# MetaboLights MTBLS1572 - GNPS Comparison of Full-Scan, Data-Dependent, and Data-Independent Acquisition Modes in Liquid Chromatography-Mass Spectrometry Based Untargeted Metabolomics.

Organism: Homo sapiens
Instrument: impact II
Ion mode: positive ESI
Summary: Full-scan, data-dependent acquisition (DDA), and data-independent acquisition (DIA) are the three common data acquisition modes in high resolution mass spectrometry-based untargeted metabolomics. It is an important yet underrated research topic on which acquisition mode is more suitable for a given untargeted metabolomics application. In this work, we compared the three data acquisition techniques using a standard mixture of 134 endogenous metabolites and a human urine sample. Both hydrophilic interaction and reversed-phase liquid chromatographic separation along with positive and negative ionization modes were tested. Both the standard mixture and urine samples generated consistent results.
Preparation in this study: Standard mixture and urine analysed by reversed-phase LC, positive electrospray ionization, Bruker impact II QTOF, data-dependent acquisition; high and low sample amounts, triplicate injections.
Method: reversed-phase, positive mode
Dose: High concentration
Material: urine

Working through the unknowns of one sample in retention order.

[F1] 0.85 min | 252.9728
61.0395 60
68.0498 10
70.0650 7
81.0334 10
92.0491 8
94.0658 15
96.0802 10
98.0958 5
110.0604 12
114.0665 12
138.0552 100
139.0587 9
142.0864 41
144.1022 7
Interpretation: No annotation.

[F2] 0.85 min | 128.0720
56.0495 27 C3H6N+ (C3H4O2 lost)
57.0446 4
58.0646 3
68.9976 8 C3HO2+ (C3H9N lost)
70.0662 3
72.0814 4
81.0440 6
83.0608 43
84.0446 100 C4H6NO+ (C2H4O lost)
84.0807 22 C5H10N+ (CO2 lost)
85.0487 4
Interpretation: Tentative composition C6H10NO2+. This ion alone may not settle the call. (p = 0.64)

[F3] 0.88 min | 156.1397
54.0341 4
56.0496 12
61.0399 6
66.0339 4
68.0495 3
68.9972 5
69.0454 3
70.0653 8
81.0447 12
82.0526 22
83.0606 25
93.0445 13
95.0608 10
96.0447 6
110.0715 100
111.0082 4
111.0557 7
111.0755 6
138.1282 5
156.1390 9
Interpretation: Tentative formulas, best first: C9H18NO+ 0.37. Small ions: 70.0653 C4H8N+, 56.0496 C3H6N+.

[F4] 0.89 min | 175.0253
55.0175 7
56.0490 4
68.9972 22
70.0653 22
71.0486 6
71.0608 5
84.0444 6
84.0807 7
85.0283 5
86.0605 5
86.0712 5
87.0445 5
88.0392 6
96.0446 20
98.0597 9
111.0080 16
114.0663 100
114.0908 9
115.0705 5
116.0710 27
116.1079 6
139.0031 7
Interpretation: Neutral losses: CH2O2 + H2O to 111.0080. Small ions: 88.0392 C3H6NO2+, 86.0605 C4H8NO+, 70.0653 C4H8N+, 55.0175 C3H3O+.

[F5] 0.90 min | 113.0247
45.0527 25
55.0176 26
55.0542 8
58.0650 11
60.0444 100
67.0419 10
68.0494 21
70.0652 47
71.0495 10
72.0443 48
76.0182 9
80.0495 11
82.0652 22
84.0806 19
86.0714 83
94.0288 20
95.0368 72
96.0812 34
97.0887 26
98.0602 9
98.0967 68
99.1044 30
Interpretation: Small ions: 55.0176 C3H3O+.

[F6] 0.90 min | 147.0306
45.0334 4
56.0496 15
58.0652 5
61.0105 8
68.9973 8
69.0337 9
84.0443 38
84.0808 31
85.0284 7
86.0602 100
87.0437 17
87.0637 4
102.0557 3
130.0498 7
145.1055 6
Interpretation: Small ions: 86.0602 C4H8NO+, 56.0496 C3H6N+.

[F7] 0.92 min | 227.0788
58.0651 16 C3H8N+
60.0807 13
68.0497 3
70.0652 100 C4H8N+
96.0445 10 C5H6NO+
96.0808 11 C6H10N+
100.0756 4
114.0553 9 C5H8NO2+
114.0664 14 C4H8N3O+
124.0760 7 C7H10NO+
142.0866 56
143.0899 3
157.0725 17 C5H9N4O2+ (C3H2O2 lost)
167.0568 5 C6H7N4O2+ (C2H4O2 lost)
170.0811 3
181.0729 7 C7H9N4O2+ (CH2O2 lost)
185.0675 13 C6H9N4O3+ (C2H2O lost)
Interpretation: C8H11N4O4+; most likely C8H10N4O4 as [M+H]+. No structure assigned. (p = 0.87).
Candidates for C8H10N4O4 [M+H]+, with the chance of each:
- 5-Acetylamino-6-formylamino-3-methyluracil, CC(=O)Nc1c(NC=O)[nH]c(=O)n(C)c1=O 0.32
- CC(=O)Nc1[nH]c(=O)n(C)c(=O)c1NC=O 0.18
- something else 0.50

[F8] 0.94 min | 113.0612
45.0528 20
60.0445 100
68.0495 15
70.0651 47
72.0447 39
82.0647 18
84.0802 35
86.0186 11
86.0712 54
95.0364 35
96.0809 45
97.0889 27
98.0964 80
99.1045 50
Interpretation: Unassigned.

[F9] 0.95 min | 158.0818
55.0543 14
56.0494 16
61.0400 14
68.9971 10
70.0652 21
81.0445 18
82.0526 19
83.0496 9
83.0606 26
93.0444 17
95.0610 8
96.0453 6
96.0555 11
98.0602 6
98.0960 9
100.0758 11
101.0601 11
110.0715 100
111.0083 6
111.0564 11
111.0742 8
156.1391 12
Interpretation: Tentative composition C7H12NO3+.

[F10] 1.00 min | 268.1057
57.0331 6 C3H5O+
85.0283 9 C4H5O2+
100.0759 5 C5H10NO+
110.0716 10 C5H8N3+
114.0662 25 C4H8N3O+
116.1076 11
119.0344 4
122.0241 13 C6H4NO2+
136.0619 100 C5H6N5+
137.0466 15 C5H5N4O+
137.0650 6
139.0502 32 C6H7N2O2+
140.0344 9 C6H6NO3+
153.0660 8 C7H9N2O2+
156.0770 5 C6H10N3O2+
Interpretation: Likely Adenosine, Nc1ncnc2c1ncn2C1OC(CO)C(O)C1O or a close isomer (C10H13N5O4, [M+H]+). (p = 0.72).
Candidates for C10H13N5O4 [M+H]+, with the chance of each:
- Adenosine, Nc1ncnc2c1ncn2C1OC(CO)C(O)C1O 0.47
- something else 0.53

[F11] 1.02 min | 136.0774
51.0225 8 C4H3+ (C4H7NO lost)
53.0382 9 C4H5+ (C4H5NO lost)
65.0384 37 C5H5+ (C3H5NO lost)
66.0340 6 C4H4N+ (C4H6O lost)
77.0385 9 C6H5+ (C2H5NO lost)
78.0338 7 C5H4N+ (C3H6O lost)
79.0415 6
80.0493 11 C5H6N+ (C3H4O lost)
91.0540 100 C7H7+ (CH3NO lost)
92.0495 29 C6H6N+ (C2H4O lost)
93.0567 8
93.0706 5 C7H9+ (HNCO lost)
94.0651 34 C6H8N+ (C2H2O lost)
96.0446 8 C5H6NO+ (C3H4 lost)
105.0451 10
107.0487 17 C7H7O+ (CH3N lost)
108.0438 8 C6H6NO+ (C2H4 lost)
110.0606 23 C6H8NO+ (C2H2 lost)
117.0573 7
119.0498 15 C8H7O+ (NH3 lost)
121.0649 19
136.0764 22 C8H10NO+ precursor
Interpretation: Tentative composition C8H10NO+. Possibly formed in the source. (p = 0.87)

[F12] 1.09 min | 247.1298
55.0542 18 C4H7+
56.0496 15 C3H6N+
58.9952 6
68.0494 7 C4H6N+
70.0649 9 C4H8N+
72.0808 100 C4H10N+
73.0846 4
84.0443 95 C4H6NO+
85.0284 27 C4H5O2+
85.0478 5
86.0602 11 C4H8NO+
86.0963 29 C5H12N+
100.0214 7
103.0395 4
116.0709 6 C5H10NO2+
118.0865 38 C5H12NO2+
125.0703 4 C6H9N2O+
130.0507 15 C5H8NO3+
132.0656 35 C5H10NO3+
181.0974 7 C9H13N2O2+ (CH6O3 lost)
184.0974 12 C9H14NO3+ (CH5NO2 lost)
230.1016 7 C10H16NO5+ (NH3 lost)
Interpretation: [M+H]+ of C10H18N2O5; best candidate, uncertain: gamma-glutamylvaline, CC(C)C(NC(=O)CCC(N)C(=O)O)C(=O)O. Class: Carboxylic acids and derivatives. (p = 0.67).
Candidates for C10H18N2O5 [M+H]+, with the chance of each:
- gamma-glutamylvaline, CC(C)C(NC(=O)CCC(N)C(=O)O)C(=O)O 0.67
- 2-amino-5-[[(1S)-1-carboxybutyl]amino]-5-oxopentanoic acid, CCCC(NC(=O)CCC(N)C(=O)O)C(=O)O 0.04
- something else 0.29

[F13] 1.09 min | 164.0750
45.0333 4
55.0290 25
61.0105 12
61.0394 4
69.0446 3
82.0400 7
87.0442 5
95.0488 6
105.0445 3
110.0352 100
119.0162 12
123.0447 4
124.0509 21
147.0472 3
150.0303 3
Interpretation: Tentative composition C6H14NO2S+. Some main peaks are unassigned, so the spectrum may be mixed.

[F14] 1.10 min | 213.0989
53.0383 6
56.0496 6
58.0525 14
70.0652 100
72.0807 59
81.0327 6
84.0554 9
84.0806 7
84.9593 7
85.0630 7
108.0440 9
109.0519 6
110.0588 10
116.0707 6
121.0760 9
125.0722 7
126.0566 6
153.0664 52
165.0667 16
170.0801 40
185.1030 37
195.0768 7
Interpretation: Tentative formulas, best first: C8H13N4O3+ 0.29. Neutral losses: CO to 185.1030, C2H8NO4P to 72.0807. Small ions: 116.0707 C5H10NO2+, 84.0806 C5H10N+, 72.0807 C4H10N+, 70.0652 C4H8N+, 56.0496 C3H6N+.

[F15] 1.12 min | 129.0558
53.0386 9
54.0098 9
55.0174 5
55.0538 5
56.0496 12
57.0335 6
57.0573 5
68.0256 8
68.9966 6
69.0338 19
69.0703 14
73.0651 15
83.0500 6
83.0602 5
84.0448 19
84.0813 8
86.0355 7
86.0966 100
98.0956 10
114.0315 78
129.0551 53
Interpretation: Neutral losses: C2H4O2 to 69.0338. Small ions: 69.0703 C5H9+, 57.0335 C3H5O+.

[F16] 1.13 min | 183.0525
55.0289 14 C2H3N2+
58.9949 11
65.0387 19
69.0085 15 C2HN2O+
70.0400 19
77.0384 13
91.0543 100
95.0490 28
96.0188 12 C3H2N3O+ (C3H5NO2 lost)
98.0349 11 C3H4N3O+ (C3H3NO2 lost)
105.0447 18
107.0495 14
119.0495 37
123.0445 51
126.0303 53 C4H4N3O2+ (C2H3NO lost)
136.0760 81
147.0443 11
148.0397 34
152.0098 12
155.0568 61 C5H7N4O2+ (CO lost)
166.0506 26
183.0518 58 C6H7N4O3+ precursor
Interpretation: C6H7N4O3+; most likely C6H6N4O3 as [M+H]+. No structure assigned. (p = 0.96).
Candidates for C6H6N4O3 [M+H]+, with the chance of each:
- 1-methyluric acid, Cn1c(=O)[nH]c2[nH]c(=O)[nH]c2c1=O 0.41
- CN1C(=O)NC(=N)C(=NC=O)C1=O 0.07
- 3-methyl-4,9-dihydropurine-2,6,8-trione, CN1C(=O)NC(=O)C2=NC(=O)NC21 0.07
- 2-methoxy-7,9-dihydro-1H-purine-6,8-dione, COc1nc2[nH]c(=O)[nH]c2c(=O)[nH]1 0.03
- something else 0.42

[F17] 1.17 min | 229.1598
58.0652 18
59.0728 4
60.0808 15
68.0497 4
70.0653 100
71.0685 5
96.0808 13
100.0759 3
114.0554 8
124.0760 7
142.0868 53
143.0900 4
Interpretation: Unassigned.

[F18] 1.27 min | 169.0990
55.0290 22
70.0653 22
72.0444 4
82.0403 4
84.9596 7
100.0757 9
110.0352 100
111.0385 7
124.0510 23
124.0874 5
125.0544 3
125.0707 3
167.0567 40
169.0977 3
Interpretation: Small ions: 70.0653 C4H8N+, 55.0290 C2H3N2+.

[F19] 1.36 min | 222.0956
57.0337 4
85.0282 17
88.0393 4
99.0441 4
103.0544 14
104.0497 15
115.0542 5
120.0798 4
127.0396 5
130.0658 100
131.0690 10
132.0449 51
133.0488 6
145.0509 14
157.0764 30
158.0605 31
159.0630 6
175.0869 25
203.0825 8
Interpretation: Tentative composition C11H13N2O3+. The selected precursor is its M+1 isotope peak. (p = 0.72)

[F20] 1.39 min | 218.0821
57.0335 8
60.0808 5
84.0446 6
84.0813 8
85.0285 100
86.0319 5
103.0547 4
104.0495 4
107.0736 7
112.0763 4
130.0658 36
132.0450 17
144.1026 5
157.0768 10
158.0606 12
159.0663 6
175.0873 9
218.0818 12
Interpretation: Tentative formulas, best first: C12H12NO3+ 0.72. The first would be C12H11NO3 as [M+H]+. Under C12H12NO3+: peaks explained: 158.0606 C10H8NO+, 132.0450 C8H6NO+, 130.0658 C9H8N+, 104.0495 C7H6N+, 85.0285 C4H5O2+, 84.0446 C4H6NO+, 57.0335 C3H5O+. Neutral losses: C2H4O2 to 158.0606.

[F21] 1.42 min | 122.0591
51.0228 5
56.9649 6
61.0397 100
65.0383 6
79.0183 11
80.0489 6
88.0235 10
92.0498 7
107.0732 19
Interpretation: Tentative composition C7H8NO+. Some main peaks are unassigned, so the spectrum may be mixed.

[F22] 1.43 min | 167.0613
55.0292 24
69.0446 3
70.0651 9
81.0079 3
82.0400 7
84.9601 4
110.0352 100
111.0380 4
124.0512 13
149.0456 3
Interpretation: No annotation.
